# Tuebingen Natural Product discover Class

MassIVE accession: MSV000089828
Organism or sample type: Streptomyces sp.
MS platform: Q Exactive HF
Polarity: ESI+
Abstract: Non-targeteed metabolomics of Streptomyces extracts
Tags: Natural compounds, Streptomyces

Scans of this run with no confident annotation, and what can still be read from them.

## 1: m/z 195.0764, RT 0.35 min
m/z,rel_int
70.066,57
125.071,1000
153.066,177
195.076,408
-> Tentatively O=C(O)CC1NC(=O)C2CCCN2C1=O or a related isomer (C9H12N2O4, [M+H-H2O]+). Estimated probability 0.60.
Assigned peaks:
70.066 C4H8N+
125.071 C6H9N2O+ (loss of C3H2O2)
153.066 C7H9N2O2+ (loss of C2H2O)
195.076 precursor
Possible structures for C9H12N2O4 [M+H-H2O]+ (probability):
60% O=C(O)CC1NC(=O)C2CCCN2C1=O
40% something else

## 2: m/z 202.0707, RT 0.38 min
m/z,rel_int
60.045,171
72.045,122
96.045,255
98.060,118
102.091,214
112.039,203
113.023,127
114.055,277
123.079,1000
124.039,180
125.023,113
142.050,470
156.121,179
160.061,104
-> The ion is C8H12NO5+. Estimated probability 0.99.
Assigned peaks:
60.045 C2H6NO+
72.045 C3H6NO+
96.045 C5H6NO+
98.060 C5H8NO+
102.091 C5H12NO+ (loss of C3O4)
112.039 C5H6NO2+ (loss of C3H6O3)
113.023 C5H5O3+ (loss of C3H7NO2)
114.055 C5H8NO2+ (loss of C3H4O3)
124.039 C6H6NO2+ (loss of C2H6O3)
125.023 C6H5O3+ (loss of C2H7NO2)
142.050 C6H8NO3+ (loss of C2H4O2)
160.061 C6H10NO4+ (loss of C2H2O)
Possible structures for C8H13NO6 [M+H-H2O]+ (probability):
8% CC(=O)NC1C(=O)OC(CO)C(O)C1O
3% CC(=O)NC(C=O)C(O)C(=O)C(O)CO (in silico)
89% something else

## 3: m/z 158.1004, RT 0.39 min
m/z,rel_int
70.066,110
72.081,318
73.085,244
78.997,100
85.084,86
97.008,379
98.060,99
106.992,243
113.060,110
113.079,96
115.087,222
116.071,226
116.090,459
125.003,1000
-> Losses from the precursor: C2H2O to 116.090.

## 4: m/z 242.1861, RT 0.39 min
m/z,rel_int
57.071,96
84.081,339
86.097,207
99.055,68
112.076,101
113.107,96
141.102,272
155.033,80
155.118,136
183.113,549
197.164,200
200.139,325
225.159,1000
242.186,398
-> Tentative composition C12H24N3O2+. Estimated probability 0.84.
Assigned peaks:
57.071 C4H9+
84.081 C5H10N+
86.097 C5H12N+
99.055 C4H7N2O+
112.076 C6H10NO+
113.107 C6H13N2+
141.102 C7H13N2O+
155.118 C8H15N2O+ (loss of C4H9NO)
183.113 C9H15N2O2+ (loss of C3H9N)
197.164 C11H21N2O+ (loss of CH3NO)
200.139 C9H18N3O2+ (loss of C3H6)
225.159 C12H21N2O2+ (loss of NH3)
242.186 precursor

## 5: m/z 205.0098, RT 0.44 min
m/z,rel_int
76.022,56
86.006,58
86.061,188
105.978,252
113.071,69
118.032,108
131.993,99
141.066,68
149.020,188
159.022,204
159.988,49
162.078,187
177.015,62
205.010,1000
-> Tentative composition C6H9N2O2S2+. Estimated probability 0.69.
Assigned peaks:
76.022 C2H6NS+
86.006 C3H4NS+
86.061 C4H8NO+
105.978 C2H4NS2+ (loss of C4H5NO2)
113.071 C5H9N2O+ (loss of COS2)
118.032 C4H8NOS+ (loss of C2HNOS)
131.993 C4H6NS2+ (loss of C2H3NO2)
141.066 C6H9N2O2+ (loss of S2)
149.020 C4H9N2S2+ (loss of C2O2)
159.022 C5H7N2O2S+ (loss of CH2S)
159.988 C5H6NOS2+ (loss of CH3NO)
177.015 C5H9N2OS2+ (loss of CO)
205.010 precursor
Possible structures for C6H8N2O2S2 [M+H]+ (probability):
53% 3,4-dithia-7,9-diazabicyclo[4.2.2]decane-8,10-dione, O=C1NC2CSSCC1NC2=O
47% something else

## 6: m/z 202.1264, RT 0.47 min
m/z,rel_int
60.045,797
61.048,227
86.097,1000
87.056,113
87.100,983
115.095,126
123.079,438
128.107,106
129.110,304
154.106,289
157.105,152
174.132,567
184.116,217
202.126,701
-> The ion is C9H17N2O3+. The selected precursor is its M+1 isotope peak.

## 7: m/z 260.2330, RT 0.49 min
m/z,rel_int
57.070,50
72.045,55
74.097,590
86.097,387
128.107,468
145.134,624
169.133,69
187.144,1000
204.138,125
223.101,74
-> Fragments with one fitting formula: 145.134 C7H17N2O+, 128.107 C7H14NO+, 86.097 C5H12N+. Commonly read as 86.097 (leucine or isoleucine immonium), though other structures fit.

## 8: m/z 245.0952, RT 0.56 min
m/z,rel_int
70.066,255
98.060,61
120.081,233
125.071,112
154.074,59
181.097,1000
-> Tentatively Cyclo(L-Pro-OMet), C[S+]([O-])CCC1NC(=O)C2CCCN2C1=O or a related isomer (C10H16N2O3S, [M+H]+). Estimated probability 0.56.
Assigned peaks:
70.066 C4H8N+
98.060 C5H8NO+
120.081 C8H10N+
125.071 C6H9N2O+
181.097 C9H13N2O2+ (loss of CH4OS)
Possible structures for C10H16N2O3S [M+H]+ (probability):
56% Cyclo(L-Pro-OMet), C[S+]([O-])CCC1NC(=O)C2CCCN2C1=O
44% something else

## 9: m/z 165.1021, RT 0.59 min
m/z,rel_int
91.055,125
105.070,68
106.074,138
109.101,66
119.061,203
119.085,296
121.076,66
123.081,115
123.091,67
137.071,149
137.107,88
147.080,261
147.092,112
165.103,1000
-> The ion is C9H13N2O+.

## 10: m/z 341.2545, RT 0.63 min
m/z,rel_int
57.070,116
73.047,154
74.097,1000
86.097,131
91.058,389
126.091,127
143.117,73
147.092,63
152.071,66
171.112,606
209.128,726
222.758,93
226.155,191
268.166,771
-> Fragments with one fitting formula: 171.112 C8H15N2O2+, 126.091 C7H12NO+, 86.097 C5H12N+.

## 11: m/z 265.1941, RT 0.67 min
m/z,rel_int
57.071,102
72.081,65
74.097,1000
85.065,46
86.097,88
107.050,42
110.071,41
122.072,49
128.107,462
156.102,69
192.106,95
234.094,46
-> Fragments with one fitting formula: 86.097 C5H12N+, 74.097 C4H12N+. Ranked ion formulas (unconfirmed): C12H29N2O2S+, score 0.44.

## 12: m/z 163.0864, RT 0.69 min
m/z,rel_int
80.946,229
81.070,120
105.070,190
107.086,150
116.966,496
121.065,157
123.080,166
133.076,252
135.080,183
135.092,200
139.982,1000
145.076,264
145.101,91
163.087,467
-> Tentative composition C9H11N2O+.

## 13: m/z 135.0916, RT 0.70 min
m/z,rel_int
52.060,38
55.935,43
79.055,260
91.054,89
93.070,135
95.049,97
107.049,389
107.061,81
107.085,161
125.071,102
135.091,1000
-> The ion is C8H11N2+.

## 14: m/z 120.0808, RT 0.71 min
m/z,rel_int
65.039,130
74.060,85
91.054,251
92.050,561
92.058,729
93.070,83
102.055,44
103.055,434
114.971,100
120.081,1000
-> The ion is C8H10N+. Possibly formed in the source. Estimated probability 1.00.
Assigned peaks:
65.039 C5H5+ (loss of C3H5N)
91.054 C7H7+ (loss of CH3N)
92.050 C6H6N+ (loss of C2H4)
93.070 C7H9+ (loss of HCN)
103.055 C8H7+ (loss of NH3)
120.081 precursor

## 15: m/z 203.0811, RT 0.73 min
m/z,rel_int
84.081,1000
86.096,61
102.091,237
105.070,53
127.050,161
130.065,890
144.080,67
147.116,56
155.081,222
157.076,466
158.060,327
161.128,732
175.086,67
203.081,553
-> Tentative composition C11H11N2O2+. Possibly formed in the source.
